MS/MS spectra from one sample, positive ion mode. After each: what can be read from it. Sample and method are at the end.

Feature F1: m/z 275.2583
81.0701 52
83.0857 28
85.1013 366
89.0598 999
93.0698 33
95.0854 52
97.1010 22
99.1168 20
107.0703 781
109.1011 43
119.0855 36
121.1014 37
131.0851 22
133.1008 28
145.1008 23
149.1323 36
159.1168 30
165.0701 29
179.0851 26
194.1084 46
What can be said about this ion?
Likely 2-(2-dodecoxyethoxy)ethanol, CCCCCCCCCCCCOCCOCCO or a close isomer (C16H34O3, [M+H]+). Estimated probability 0.74. Observed at 10.9 min.
Annotated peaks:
  109.1011 C8H13+
  107.0703 C4H11O3+
  95.0854 C7H11+
  85.1013 C6H13+
  81.0701 C6H9+
Ranked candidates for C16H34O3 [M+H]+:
  2-(2-dodecoxyethoxy)ethanol, CCCCCCCCCCCCOCCOCCO: 0.74
  other: 0.26

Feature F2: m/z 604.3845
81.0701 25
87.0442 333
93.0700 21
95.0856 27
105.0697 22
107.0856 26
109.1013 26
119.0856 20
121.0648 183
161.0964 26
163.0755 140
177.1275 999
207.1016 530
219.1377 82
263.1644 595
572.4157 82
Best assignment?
[M+NH4]+ of C34H50O8, probably Cc1cc(CCC(=O)OCCOCCOCCOC(=O)CCc2cc(C)c(O)c(C(C)(C)C)c2)cc(C(C)(C)C)c1O. Estimated probability 0.83. Observed at 11.0 min.
Annotated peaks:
  263.1644 C16H23O3+ (*CCOC(=O)CCc1cc(C)c(O)c(C(C)(C)C)c1)
  219.1377 C14H19O2+ (*C(=O)CCc1cc(C)c(O)c(C(C)(C)C)c1)
  207.1016 C12H15O3+
  177.1275 C12H17O+ (*Cc1cc(C)c(O)c(C(C)(C)C)c1)
  163.0755 C10H11O2+
  121.0648 C8H9O+
  87.0442 C4H7O2+
Ranked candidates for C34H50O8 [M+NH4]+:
  Cc1cc(CCC(=O)OCCOCCOCCOC(=O)CCc2cc(C)c(O)c(C(C)(C)C)c2)cc(C(C)(C)C)c1O: 0.83
  other: 0.17

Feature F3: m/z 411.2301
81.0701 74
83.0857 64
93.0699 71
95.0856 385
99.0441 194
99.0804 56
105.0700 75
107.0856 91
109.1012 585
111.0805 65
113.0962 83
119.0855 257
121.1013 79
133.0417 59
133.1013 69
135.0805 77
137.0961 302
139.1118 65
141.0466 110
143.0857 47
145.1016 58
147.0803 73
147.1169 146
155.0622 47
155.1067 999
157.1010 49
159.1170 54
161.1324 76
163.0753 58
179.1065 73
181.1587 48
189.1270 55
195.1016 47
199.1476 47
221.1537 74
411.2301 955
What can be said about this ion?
Small ions: 161.1324 C12H17+, 159.1170 C12H15+, 155.1067 C9H15O2+, 147.1169 C11H15+, 145.1016 C11H13+, 139.1118 C9H15O+, 137.0961 C9H13O+, 135.0805 C9H11O+, 133.1013 C10H13+, 121.1013 C9H13+, 119.0855 C9H11+, 113.0962 C7H13O+, 111.0805 C7H11O+, 109.1012 C8H13+, 107.0856 C8H11+, 105.0700 C8H9+, 99.0804 C6H11O+, 99.0441 C5H7O2+, 95.0856 C7H11+, 93.0699 C7H9+, 83.0857 C6H11+, 81.0701 C6H9+. Candidate ion formulas, none certain: C23H36ClO4+ (score 0.08, explains 100%). Observed at 11.0 min.

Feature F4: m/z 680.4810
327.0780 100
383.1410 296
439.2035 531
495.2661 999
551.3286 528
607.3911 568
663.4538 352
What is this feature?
[M+NH4]+ of C42H63O4P, probably Tris(2,4-di-tert-butylphenyl)phosphate, CC(C)(C)c1ccc(OP(=O)(Oc2ccc(C(C)(C)C)cc2C(C)(C)C)Oc2ccc(C(C)(C)C)cc2C(C)(C)C)c(C(C)(C)C)c1. Class: Organic phosphoric acids and derivatives. Estimated probability 0.84. Observed at 11.0 min.
Annotated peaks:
  663.4538 C42H64O4P+
  607.3911 C38H56O4P+
  551.3286 C34H48O4P+
  495.2661 C30H40O4P+
  439.2035 C26H32O4P+
  383.1410 C22H24O4P+
  327.0780 C18H16O4P+
Ranked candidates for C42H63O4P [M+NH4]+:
  Tris(2,4-di-tert-butylphenyl)phosphate, CC(C)(C)c1ccc(OP(=O)(Oc2ccc(C(C)(C)C)cc2C(C)(C)C)Oc2ccc(C(C)(C)C)cc2C(C)(C)C)c(C(C)(C)C)c1: 0.84
  other: 0.16

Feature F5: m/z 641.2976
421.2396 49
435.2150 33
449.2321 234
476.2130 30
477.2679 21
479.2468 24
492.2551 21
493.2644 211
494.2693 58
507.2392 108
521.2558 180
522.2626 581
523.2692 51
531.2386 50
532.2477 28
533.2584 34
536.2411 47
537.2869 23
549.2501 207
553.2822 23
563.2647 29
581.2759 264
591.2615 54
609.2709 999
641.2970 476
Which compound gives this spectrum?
Likely formula C36H40N4O7 ([M+H]+, ion C36H41N4O7+). Estimated probability 0.75. Observed at 11.0 min.
Annotated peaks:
  641.2970 C36H41N4O7+ (precursor)
  609.2709 C35H37N4O6+
  591.2615 C35H35N4O5+
  581.2759 C34H37N4O5+
  549.2501 C33H33N4O4+
Ranked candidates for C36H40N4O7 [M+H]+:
  CCC1c2cc3[nH]c4c(c3C)C(=O)C(O)(C(=O)OC)c4c3nc(cc4[nH]c(cc(n2)C1C)c(C(C)=O)c4C)C(C)C3CCC(=O)OC: 0.06
  CCc1c(C)c2cc3[nH]c(cc4nc(c(C(=O)C(=O)OC)c5nc(cc1[nH]2)C(C)=C5C(=O)OC)C(CCC(=O)O)C4C)c(C)c3CC (in silico): 0.04
  other: 0.90

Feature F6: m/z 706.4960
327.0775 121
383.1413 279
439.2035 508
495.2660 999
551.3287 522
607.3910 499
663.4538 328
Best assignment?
Candidate ion formulas, none certain: C44H69NO4P+ (score 0.13, explains 96%). Observed at 11.0 min.

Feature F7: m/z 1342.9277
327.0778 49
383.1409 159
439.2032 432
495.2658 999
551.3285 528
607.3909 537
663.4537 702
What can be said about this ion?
Best ion formula, uncertain: C84H130NO8P2+. Another ion of the same compound would help confirm this. Much of the strong signal is not assigned to this ion. Observed at 11.1 min.

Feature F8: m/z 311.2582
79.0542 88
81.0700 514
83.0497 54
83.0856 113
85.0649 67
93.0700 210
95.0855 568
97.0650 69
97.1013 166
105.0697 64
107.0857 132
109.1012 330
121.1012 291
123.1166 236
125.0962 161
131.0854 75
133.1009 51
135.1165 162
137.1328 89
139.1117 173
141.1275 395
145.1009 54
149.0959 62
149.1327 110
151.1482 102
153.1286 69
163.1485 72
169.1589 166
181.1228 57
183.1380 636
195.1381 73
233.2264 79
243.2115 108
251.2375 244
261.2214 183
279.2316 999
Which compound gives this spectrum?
Likely the lipid FA 18:2;O methyl ester (C19H34O3, [M+H]+). Estimated probability 0.80. Observed at 11.1 min.
Annotated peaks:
  279.2316 C18H31O2+
  261.2214 C18H29O+
  251.2375 C17H31O+
  243.2115 C18H27+
  233.2264 C17H29+
  195.1381 C12H19O2+
  183.1380 C11H19O2+
  181.1228 C11H17O2+
  169.1589 C11H21O+
  163.1485 C12H19+
  151.1482 C11H19+
  149.1327 C11H17+
  149.0959 C10H13O+
  145.1009 C11H13+
  141.1275 C9H17O+
  139.1117 C9H15O+
  137.1328 C10H17+
  135.1165 C10H15+
  133.1009 C10H13+
  131.0854 C10H11+
  125.0962 C8H13O+
  123.1166 C9H15+
  121.1012 C9H13+
  109.1012 C8H13+
  107.0857 C8H11+
  105.0697 C8H9+
  97.1013 C7H13+
  97.0650 C6H9O+
  95.0855 C7H11+
  93.0700 C7H9+
  85.0649 C5H9O+
  83.0856 C6H11+
  83.0497 C5H7O+
  81.0700 C6H9+
  79.0542 C6H7+

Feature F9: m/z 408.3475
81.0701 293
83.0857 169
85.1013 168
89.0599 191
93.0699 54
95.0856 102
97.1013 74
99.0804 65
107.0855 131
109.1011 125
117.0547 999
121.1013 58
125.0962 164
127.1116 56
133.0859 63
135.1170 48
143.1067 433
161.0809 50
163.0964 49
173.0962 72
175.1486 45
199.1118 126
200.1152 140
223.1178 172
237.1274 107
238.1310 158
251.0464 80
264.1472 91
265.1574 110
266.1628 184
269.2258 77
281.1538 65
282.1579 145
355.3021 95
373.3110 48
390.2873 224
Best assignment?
Likely formula C25H42O3 ([M+NH4]+, ion C25H46NO3+). Estimated probability 0.82. Observed at 11.2 min.
Annotated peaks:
  373.3110 C25H41O2+
  199.1118 C14H15O+
  175.1486 C13H19+
  173.0962 C12H13O+
  143.1067 C8H15O2+
  135.1170 C10H15+
  127.1116 C8H15O+
  125.0962 C8H13O+
  121.1013 C9H13+
  117.0547 C5H9O3+
  109.1011 C8H13+
  107.0855 C8H11+
  99.0804 C6H11O+
  97.1013 C7H13+
  95.0856 C7H11+
  93.0699 C7H9+
  85.1013 C6H13+
  83.0857 C6H11+
  81.0701 C6H9+

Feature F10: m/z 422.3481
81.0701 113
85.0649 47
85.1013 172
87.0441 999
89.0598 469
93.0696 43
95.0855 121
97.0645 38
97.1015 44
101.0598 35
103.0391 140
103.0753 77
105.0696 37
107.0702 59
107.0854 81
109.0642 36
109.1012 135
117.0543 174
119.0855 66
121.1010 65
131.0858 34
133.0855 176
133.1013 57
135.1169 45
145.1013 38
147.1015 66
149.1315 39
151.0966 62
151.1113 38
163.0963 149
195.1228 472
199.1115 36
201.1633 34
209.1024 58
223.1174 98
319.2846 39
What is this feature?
Likely formula C22H44O6 ([M+NH4]+, ion C22H48NO6+). Estimated probability 0.81. Observed at 11.2 min.
Annotated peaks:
  223.1174 C9H19O6+
  209.1024 C8H17O6+
  195.1228 C8H19O5+
  163.0963 C7H15O4+
  151.0966 C6H15O4+
  147.1015 C7H15O3+
  135.1169 C10H15+
  133.1013 C10H13+
  121.1010 C9H13+
  119.0855 C9H11+
  117.0543 C5H9O3+
  109.1012 C8H13+
  107.0854 C8H11+
  107.0702 C4H11O3+
  103.0753 C5H11O2+
  103.0391 C4H7O3+
  97.1015 C7H13+
  95.0855 C7H11+
  93.0696 C7H9+
  87.0441 C4H7O2+
  85.1013 C6H13+
  85.0649 C5H9O+
  81.0701 C6H9+
Ranked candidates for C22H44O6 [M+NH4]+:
  methyl 2-[2-[2-(2-tridecoxyethoxy)ethoxy]ethoxy]acetate, CCCCCCCCCCCCCOCCOCCOCCOCC(=O)OC: 0.07
  methyl 3-[2-[2-(2-dodecoxyethoxy)ethoxy]ethoxy]propanoate, CCCCCCCCCCCCOCCOCCOCCOCCC(=O)OC: 0.05
  other: 0.88

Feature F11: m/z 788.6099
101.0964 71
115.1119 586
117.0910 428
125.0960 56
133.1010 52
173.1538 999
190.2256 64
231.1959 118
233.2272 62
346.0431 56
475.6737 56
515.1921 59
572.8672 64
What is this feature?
Likely formula C40H82O13 ([M+NH4]+, ion C40H86NO13+). Estimated probability 0.86. Observed at 11.3 min.
Annotated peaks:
  233.2272 C17H29+
  231.1959 C13H27O3+
  173.1538 C10H21O2+
  133.1010 C10H13+
  125.0960 C8H13O+
  117.0910 C6H13O2+
  115.1119 C7H15O+
  101.0964 C6H13O+
Ranked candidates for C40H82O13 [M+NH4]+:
  CCCCOCC(C)OCC(C)OCC(C)OCC(C)OCC(C)OCC(C)OCC(C)OCC(C)OCC(C)OCC(C)OCC(C)OCC(C)O: 0.49
  CCCCOC(C)COC(C)COC(C)COC(C)COC(C)COC(C)COC(C)COC(C)COC(C)COC(C)COC(C)COC(C)CO: 0.15
  other: 0.36

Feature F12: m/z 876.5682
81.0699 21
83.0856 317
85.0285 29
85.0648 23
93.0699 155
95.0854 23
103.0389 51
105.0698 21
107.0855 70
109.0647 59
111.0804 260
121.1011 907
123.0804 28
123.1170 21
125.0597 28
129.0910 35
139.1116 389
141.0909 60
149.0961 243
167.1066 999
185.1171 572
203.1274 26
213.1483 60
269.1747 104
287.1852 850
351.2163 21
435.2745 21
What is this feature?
Best ion formula, uncertain: C45H82NO15+. Estimated probability 0.82. Observed at 11.3 min.
Annotated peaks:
  287.1852 C15H27O5+
  269.1747 C15H25O4+
  213.1483 C12H21O3+
  185.1171 C10H17O3+
  167.1066 C10H15O2+
  149.0961 C10H13O+
  141.0909 C8H13O2+
  139.1116 C9H15O+
  121.1011 C9H13+
  111.0804 C7H11O+
  109.0647 C7H9O+
  107.0855 C8H11+
  103.0389 C4H7O3+
  93.0699 C7H9+
  83.0856 C6H11+

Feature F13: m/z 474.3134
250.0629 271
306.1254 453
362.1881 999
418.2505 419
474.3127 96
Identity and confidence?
Best ion formula, uncertain: C28H45NO3P+. Estimated probability 0.72. Observed at 11.3 min.
Annotated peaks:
  474.3127 C28H45NO3P+ (precursor)
  418.2505 C24H37NO3P+
  362.1881 C20H29NO3P+
  306.1254 C16H21NO3P+
  250.0629 C12H13NO3P+
Ranked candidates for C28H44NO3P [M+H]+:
  CC(C)(C)c1ccc(OP(N)(=O)Oc2ccc(C(C)(C)C)cc2C(C)(C)C)c(C(C)(C)C)c1 (in silico): 0.18
  other: 0.82

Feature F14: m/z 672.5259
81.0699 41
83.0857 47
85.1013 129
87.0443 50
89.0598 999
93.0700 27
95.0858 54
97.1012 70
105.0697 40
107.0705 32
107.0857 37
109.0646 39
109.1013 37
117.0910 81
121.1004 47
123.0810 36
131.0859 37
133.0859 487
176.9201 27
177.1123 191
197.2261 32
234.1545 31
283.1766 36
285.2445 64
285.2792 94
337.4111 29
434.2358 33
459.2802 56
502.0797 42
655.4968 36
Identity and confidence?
[M+NH4]+ of C34H70O11; a weak lead is CCCCCCCCCCCCCCOCCOCCOCCOCCOCCOCCOCCOCCOCCOCCO or something close to it. Estimated probability 0.63. Observed at 11.3 min.
Annotated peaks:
  459.2802 C20H43O11+
  285.2792 C18H37O2+
  177.1123 C8H17O4+
  133.0859 C6H13O3+
  121.1004 C9H13+
  117.0910 C6H13O2+
  105.0697 C8H9+
  97.1012 C7H13+
  95.0858 C7H11+
  89.0598 C4H9O2+
  87.0443 C4H7O2+
  85.1013 C6H13+
  83.0857 C6H11+
  81.0699 C6H9+
Ranked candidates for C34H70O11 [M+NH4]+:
  CCCCCCCCCCCCCCOCCOCCOCCOCCOCCOCCOCCOCCOCCOCCO: 0.63
  other: 0.37

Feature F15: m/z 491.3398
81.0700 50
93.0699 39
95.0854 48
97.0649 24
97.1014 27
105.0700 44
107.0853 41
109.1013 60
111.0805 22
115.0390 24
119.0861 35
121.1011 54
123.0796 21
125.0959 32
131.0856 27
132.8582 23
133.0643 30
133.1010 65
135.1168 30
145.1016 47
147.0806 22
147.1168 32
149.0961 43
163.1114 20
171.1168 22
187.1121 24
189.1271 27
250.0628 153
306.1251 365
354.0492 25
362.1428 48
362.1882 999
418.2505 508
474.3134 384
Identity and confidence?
Best ion formula, uncertain: C28H48N2O3P+. Another ion of the same compound would help confirm this. Estimated probability 0.71. Observed at 11.3 min.
Annotated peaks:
  474.3134 C28H45NO3P+
  418.2505 C24H37NO3P+
  362.1882 C20H29NO3P+
  306.1251 C16H21NO3P+
  250.0628 C12H13NO3P+
  145.1016 C11H13+
  133.1010 C10H13+
  121.1011 C9H13+
  109.1013 C8H13+
  107.0853 C8H11+
  105.0700 C8H9+
  95.0854 C7H11+
  81.0700 C6H9+

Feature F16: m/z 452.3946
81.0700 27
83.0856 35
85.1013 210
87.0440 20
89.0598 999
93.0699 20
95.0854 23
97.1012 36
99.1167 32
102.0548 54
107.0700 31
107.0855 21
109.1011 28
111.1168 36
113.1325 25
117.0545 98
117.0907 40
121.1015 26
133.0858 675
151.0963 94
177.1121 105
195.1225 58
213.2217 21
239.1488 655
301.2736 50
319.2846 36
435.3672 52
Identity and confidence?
Likely CCCCCCCCCCCCCCOCCOCCOCCOCCOCCO or a close isomer (C24H50O6, [M+NH4]+). Estimated probability 0.72. Observed at 11.3 min.
Annotated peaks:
  435.3672 C24H51O6+
  239.1488 C10H23O6+
  195.1225 C8H19O5+
  151.0963 C6H15O4+
  117.0907 C6H13O2+
  117.0545 C5H9O3+
  85.1013 C6H13+
Ranked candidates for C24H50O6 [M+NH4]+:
  CCCCCCCCCCCCCCOCCOCCOCCOCCOCCO: 0.72
  other: 0.28

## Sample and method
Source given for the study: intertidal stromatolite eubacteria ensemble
MS platform: Q Exactive
Run details: material: pool water (dissolved organic matter); setting: marine water; site: S9; method: C18 reverse phase, positive ESI, Q Exactive
Title: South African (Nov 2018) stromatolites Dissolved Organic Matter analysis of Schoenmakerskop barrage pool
